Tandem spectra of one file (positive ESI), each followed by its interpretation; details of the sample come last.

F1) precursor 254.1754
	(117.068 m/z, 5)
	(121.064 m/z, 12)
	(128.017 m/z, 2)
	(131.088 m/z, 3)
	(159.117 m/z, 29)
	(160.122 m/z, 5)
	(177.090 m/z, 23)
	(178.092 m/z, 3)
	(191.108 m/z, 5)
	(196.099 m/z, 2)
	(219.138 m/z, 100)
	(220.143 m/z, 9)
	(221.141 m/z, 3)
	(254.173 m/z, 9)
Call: Best ion formula, uncertain: C14H24NO3+. This scan alone may not settle the call. (p = 0.90). tR 4.6 min.
Assigned peaks: m/z 121.064 C8H9O+ | m/z 159.117 C12H15+ loss of C2H9NO3 | m/z 177.090 C11H13O2+ loss of C3H11NO | m/z 219.138 C14H19O2+ loss of H2O + NH3 | m/z 254.173 C14H24NO3+ precursor

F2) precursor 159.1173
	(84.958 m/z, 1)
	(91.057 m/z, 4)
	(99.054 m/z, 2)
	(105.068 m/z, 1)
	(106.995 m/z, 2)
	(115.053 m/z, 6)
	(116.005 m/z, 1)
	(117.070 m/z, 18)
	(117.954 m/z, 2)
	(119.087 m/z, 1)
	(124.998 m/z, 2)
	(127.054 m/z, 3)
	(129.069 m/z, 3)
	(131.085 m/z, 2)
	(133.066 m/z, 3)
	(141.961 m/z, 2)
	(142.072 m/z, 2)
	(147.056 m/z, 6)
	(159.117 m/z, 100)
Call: Best ion formula, uncertain: C12H15+. This scan alone may not settle the call. tR 4.6 min.

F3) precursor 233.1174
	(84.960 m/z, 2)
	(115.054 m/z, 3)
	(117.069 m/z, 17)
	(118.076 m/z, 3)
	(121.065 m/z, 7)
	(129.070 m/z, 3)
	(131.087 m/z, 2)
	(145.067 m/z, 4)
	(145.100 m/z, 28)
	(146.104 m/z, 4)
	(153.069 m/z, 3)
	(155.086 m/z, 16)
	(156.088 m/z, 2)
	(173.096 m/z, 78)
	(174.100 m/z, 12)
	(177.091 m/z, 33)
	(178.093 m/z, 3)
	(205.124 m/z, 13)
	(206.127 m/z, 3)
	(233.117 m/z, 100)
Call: C14H17O3+; most likely C14H16O3 as [M+H]+. No structure assigned. (p = 0.84). tR 4.7 min.
Assigned peaks: m/z 115.054 C9H7+ | m/z 117.069 C9H9+ | m/z 121.065 C8H9O+ | m/z 129.070 C10H9+ | m/z 145.100 C11H13+ loss of C3H4O3 | m/z 155.086 C12H11+ loss of C2H6O3 | m/z 173.096 C12H13O+ loss of C2H4O2 | m/z 177.091 C11H13O2+ loss of C3H4O | m/z 233.117 C14H17O3+ precursor

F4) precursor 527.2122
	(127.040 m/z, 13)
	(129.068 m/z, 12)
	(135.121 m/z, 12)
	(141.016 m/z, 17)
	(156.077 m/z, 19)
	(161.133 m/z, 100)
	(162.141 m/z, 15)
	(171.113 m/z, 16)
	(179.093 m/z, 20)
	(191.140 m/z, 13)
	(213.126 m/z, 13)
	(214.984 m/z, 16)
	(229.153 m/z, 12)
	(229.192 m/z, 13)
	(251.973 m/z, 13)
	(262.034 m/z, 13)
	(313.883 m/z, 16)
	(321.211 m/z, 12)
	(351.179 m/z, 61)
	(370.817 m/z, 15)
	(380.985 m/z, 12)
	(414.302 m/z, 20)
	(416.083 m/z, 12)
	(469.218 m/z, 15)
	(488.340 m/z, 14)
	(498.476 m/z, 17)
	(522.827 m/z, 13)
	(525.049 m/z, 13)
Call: Mass differences fit C6H8O6 to 351.179. Fragments with one fitting formula: 171.113 C8H15N2O2+. tR 4.5 min.

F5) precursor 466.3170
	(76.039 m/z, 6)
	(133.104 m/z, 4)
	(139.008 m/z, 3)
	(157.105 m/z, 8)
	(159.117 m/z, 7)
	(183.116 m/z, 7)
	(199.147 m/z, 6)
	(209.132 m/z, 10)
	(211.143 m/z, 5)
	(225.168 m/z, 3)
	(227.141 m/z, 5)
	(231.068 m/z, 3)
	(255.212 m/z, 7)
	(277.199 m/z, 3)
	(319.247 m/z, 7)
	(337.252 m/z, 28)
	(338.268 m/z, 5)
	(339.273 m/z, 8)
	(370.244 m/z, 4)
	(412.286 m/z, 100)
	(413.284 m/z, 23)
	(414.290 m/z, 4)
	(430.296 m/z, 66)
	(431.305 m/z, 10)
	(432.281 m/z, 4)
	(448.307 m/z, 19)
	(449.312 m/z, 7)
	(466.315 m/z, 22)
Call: Likely glycocholic acid, CC(CCC(=O)NCC(=O)O)C1CCC2C3C(O)CC4CC(O)CCC4(C)C3CC(O)C12C (C26H43NO6, [M+H]+). Class: Steroids and steroid derivatives. (p = 0.87). tR 4.8 min.
Chance of each structure for C26H43NO6 [M+H]+: glycocholic acid, CC(CCC(=O)NCC(=O)O)C1CCC2C3C(O)CC4CC(O)CCC4(C)C3CC(O)C12C: 0.87 | other: 0.13
Assigned peaks: m/z 76.039 C2H6NO2+ | m/z 159.117 C12H15+ | m/z 183.116 C14H15+ | m/z 199.147 C15H19+ | m/z 209.132 C16H17+ | m/z 319.247 C17H35O5+ | m/z 337.252 C24H33O+ | m/z 338.268 C20H36NO3+ | m/z 430.296 C26H40NO4+ loss of 2 H2O | m/z 448.307 C26H42NO5+ loss of H2O | m/z 466.315 C26H44NO6+ precursor

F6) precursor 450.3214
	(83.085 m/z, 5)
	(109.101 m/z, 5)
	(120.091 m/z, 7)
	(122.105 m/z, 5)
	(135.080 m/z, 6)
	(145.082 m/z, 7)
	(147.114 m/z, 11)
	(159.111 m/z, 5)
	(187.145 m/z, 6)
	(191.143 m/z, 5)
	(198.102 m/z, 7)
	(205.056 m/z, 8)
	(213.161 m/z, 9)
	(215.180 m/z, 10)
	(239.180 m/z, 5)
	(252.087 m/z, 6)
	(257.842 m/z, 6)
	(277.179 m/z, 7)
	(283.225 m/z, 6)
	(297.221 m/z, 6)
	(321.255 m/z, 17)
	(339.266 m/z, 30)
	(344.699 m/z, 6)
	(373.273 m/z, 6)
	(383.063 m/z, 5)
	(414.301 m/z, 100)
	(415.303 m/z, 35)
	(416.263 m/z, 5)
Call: [M+H]+ of C26H43NO5; best candidate, uncertain: glycodeoxycholic acid, CC(CCC(=O)NCC(=O)O)C1CCC2C3CCC4CC(O)CCC4(C)C3CC(O)C12C. (p = 0.56). tR 4.8 min.
Chance of each structure for C26H43NO5 [M+H]+: glycodeoxycholic acid, CC(CCC(=O)NCC(=O)O)C1CCC2C3CCC4CC(O)CCC4(C)C3CC(O)C12C: 0.56 | Glycohyodeoxycholic acid, CC(CCC(=O)NCC(=O)O)C1CCC2C3CC(O)C4CC(O)CCC4(C)C3CCC12C: 0.09 | other: 0.35
Assigned peaks: m/z 83.085 C6H11+ | m/z 109.101 C8H13+ | m/z 135.080 C9H11O+ | m/z 191.143 C13H19O+ | m/z 215.180 C16H23+ | m/z 239.180 C18H23+ | m/z 252.087 C12H14NO5+ | m/z 277.179 C17H25O3+ | m/z 373.273 C24H37O3+ loss of C2H7NO2 | m/z 414.301 C26H40NO3+ loss of 2 H2O

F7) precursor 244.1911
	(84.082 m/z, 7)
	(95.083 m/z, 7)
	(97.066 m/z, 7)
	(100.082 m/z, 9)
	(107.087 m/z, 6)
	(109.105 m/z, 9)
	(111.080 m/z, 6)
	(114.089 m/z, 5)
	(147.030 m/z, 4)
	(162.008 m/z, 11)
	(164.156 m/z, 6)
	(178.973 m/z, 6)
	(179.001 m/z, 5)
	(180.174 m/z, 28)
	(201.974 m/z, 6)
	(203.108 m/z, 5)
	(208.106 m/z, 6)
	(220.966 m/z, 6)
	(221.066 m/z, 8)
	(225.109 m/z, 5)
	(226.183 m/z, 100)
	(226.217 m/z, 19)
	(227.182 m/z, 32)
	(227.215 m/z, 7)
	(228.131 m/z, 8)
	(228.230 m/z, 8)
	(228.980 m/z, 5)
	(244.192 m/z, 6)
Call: C13H26NO3+; most likely C13H25NO3 as [M+H]+. No structure assigned. tR 4.5 min.

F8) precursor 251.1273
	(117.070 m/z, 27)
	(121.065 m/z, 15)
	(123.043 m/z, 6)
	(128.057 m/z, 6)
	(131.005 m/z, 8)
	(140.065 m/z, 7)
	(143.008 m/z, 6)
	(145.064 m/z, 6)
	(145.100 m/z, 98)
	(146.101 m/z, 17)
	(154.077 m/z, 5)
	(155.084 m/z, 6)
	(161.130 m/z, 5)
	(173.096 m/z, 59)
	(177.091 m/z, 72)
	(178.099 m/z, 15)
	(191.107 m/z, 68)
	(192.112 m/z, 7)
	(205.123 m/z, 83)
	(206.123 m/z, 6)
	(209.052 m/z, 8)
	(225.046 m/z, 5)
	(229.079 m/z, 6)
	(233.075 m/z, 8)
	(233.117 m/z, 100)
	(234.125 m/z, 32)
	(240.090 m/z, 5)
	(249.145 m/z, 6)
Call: Best ion formula, uncertain: C14H19O4+. (p = 0.86). tR 4.7 min.
Assigned peaks: m/z 117.070 C9H9+ | m/z 121.065 C8H9O+ | m/z 123.043 C7H7O2+ | m/z 145.064 C10H9O+ | m/z 173.096 C12H13O+ loss of C2H6O3 | m/z 177.091 C11H13O2+ loss of C3H6O2 | m/z 178.099 C11H14O2+• | m/z 233.117 C14H17O3+ loss of H2O | m/z 234.125 C14H18O3+•

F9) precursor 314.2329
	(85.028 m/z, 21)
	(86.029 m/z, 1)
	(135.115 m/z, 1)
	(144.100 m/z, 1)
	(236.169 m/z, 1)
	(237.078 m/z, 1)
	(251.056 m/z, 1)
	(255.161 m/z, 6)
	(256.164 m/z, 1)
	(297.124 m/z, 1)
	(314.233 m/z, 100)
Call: The ion is C17H32NO4+. This scan alone may not settle the call. (p = 0.97). tR 4.4 min.
Assigned peaks: m/z 85.028 C4H5O2+ | m/z 314.233 C17H32NO4+ precursor

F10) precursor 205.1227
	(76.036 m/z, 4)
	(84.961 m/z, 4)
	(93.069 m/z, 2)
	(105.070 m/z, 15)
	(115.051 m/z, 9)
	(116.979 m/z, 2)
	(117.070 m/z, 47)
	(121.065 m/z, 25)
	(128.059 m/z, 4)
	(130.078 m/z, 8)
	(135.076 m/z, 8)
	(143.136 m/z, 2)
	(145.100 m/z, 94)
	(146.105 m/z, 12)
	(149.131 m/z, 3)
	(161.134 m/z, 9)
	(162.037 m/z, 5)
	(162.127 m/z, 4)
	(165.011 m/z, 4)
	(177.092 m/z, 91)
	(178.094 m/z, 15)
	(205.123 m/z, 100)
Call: Best ion formula, uncertain: C13H17O2+. This scan alone may not settle the call. tR 4.8 min.

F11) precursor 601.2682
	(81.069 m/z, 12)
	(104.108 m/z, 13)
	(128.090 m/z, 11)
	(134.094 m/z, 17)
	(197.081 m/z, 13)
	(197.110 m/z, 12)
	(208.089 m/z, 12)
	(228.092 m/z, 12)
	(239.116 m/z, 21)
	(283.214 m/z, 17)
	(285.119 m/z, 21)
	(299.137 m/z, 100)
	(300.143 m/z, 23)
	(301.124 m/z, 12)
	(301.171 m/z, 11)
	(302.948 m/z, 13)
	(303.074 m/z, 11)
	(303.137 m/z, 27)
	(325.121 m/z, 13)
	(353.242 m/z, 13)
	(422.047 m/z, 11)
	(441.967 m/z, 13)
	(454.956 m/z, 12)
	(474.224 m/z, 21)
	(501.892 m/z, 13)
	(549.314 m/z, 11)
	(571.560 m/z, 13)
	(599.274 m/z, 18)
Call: Best ion formula, uncertain: C33H37N4O7+. This scan alone may not settle the call. tR 4.6 min.

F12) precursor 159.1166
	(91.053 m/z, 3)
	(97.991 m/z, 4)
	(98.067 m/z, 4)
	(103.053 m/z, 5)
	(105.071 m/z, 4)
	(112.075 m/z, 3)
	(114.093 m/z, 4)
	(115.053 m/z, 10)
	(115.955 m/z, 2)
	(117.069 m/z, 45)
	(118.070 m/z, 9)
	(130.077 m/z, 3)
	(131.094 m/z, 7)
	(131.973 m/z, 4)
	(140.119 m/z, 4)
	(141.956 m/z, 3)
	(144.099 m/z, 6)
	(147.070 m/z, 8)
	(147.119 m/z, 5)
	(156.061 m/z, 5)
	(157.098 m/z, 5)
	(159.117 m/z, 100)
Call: Best ion formula, uncertain: C12H15+. tR 4.7 min.

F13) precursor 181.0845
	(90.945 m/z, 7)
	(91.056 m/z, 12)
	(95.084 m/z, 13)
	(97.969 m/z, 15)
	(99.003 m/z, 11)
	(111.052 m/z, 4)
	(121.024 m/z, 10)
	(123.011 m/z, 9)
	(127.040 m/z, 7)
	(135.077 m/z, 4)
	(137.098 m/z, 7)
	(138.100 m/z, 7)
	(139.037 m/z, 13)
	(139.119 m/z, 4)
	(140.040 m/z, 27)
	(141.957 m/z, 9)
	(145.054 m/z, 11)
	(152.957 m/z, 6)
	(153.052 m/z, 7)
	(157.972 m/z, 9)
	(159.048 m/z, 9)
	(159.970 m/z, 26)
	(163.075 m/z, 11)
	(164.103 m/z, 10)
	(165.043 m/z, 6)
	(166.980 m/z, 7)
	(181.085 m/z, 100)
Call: Mass differences fit C2H4 to 153.052, C3H6 to 139.037, C3H2O3 to 95.084. tR 4.5 min.

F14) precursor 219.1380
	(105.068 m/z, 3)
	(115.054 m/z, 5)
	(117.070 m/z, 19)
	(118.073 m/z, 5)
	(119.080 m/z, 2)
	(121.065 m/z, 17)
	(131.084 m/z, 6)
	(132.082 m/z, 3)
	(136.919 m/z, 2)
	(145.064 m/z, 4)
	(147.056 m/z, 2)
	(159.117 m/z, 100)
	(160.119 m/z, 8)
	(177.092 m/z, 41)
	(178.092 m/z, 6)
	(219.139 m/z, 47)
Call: Best ion formula, uncertain: C14H19O2+. This spectrum alone may not be enough to confirm it. (p = 0.54). tR 4.7 min.
Assigned peaks: m/z 115.054 C9H7+ | m/z 117.070 C9H9+ | m/z 121.065 C8H9O+ loss of C6H10O | m/z 159.117 C12H15+ loss of C2H4O2 | m/z 177.092 C11H13O2+ loss of C3H6 | m/z 219.139 C14H19O2+ precursor

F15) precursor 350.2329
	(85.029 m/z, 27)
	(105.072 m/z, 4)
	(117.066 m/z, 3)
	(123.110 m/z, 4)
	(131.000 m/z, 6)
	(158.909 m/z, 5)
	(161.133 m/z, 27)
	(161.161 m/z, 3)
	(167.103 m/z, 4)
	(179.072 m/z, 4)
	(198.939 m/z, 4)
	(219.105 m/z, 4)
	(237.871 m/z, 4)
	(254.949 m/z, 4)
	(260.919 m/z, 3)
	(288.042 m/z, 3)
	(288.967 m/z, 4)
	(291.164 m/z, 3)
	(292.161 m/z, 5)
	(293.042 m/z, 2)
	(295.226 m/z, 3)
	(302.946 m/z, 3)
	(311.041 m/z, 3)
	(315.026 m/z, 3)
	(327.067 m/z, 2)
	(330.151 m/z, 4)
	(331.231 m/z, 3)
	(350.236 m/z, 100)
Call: Fragments with one fitting formula: 161.133 C12H17+, 117.066 C4H9N2O2+, 85.029 C4H5O2+. Formula candidates: C20H32NO4+ (31% of fragment height). tR 4.6 min.

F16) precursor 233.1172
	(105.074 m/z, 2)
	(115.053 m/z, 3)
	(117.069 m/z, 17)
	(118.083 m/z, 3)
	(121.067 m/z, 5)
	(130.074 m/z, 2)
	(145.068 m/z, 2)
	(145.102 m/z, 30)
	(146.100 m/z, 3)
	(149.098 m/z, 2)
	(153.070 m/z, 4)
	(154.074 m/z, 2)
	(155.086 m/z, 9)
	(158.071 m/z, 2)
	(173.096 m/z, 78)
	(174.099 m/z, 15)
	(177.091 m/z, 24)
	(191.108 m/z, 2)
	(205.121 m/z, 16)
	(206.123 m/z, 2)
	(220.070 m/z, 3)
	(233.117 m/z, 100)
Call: The ion is C14H17O3+. This scan alone may not settle the call. (p = 0.98). tR 4.8 min.
Assigned peaks: m/z 117.069 C9H9+ | m/z 145.102 C11H13+ loss of C3H4O3 | m/z 153.070 C12H9+ loss of C2H8O3 | m/z 155.086 C12H11+ loss of C2H6O3 | m/z 173.096 C12H13O+ loss of C2H4O2 | m/z 177.091 C11H13O2+ loss of C3H4O | m/z 233.117 C14H17O3+ precursor

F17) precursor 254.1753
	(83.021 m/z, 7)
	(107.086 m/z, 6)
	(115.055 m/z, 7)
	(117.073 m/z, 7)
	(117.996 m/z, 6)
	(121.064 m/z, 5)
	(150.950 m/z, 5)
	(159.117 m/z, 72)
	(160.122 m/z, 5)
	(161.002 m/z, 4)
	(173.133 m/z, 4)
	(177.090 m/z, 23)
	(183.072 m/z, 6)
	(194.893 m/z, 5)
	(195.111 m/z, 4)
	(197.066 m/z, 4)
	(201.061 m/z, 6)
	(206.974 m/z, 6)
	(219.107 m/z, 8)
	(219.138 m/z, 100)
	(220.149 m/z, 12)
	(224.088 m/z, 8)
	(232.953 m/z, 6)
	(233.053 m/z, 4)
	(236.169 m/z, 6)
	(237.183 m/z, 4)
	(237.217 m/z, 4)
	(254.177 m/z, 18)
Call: Best ion formula, uncertain: C14H24NO3+. This scan alone may not settle the call. (p = 0.89). tR 4.7 min.
Assigned peaks: m/z 107.086 C8H11+ | m/z 121.064 C8H9O+ | m/z 159.117 C12H15+ loss of C2H9NO3 | m/z 173.133 C13H17+ loss of CH7NO3 | m/z 219.138 C14H19O2+ loss of H2O + NH3 | m/z 254.177 C14H24NO3+ precursor

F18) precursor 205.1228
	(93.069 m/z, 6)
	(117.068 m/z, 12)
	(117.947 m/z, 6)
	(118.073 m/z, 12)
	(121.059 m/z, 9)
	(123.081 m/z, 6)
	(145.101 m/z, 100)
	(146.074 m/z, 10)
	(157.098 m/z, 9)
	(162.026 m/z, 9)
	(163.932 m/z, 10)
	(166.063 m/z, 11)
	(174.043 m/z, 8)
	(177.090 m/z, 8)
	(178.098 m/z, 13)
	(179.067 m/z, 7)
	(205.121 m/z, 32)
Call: Best ion formula, uncertain: C13H17O2+. This scan alone may not settle the call. (p = 0.69). tR 4.8 min.
Assigned peaks: m/z 93.069 C7H9+ | m/z 145.101 C11H13+ loss of C2H4O2 | m/z 177.090 C11H13O2+ loss of C2H4 | m/z 178.098 C11H14O2+• | m/z 205.121 C13H17O2+ precursor

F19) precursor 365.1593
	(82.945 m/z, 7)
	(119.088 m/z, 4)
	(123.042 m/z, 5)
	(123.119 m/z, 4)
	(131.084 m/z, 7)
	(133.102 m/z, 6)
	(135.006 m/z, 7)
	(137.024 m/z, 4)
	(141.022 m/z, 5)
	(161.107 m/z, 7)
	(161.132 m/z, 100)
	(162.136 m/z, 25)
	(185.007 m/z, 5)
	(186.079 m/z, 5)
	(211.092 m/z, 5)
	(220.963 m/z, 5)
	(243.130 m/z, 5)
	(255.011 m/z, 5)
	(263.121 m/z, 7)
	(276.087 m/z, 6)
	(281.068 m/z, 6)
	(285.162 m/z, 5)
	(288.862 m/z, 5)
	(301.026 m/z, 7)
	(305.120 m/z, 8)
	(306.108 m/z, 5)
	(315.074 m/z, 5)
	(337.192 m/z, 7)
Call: Fragments with one fitting formula: 161.132 C12H17+, 161.107 C10H13N2+. tR 4.6 min.

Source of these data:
Source: Homo sapiens
MS platform: maXis 4G
Preparation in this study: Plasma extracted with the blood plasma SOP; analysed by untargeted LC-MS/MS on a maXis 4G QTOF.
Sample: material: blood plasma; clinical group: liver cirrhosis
Study: Nobel twin study blood plasma
Accession: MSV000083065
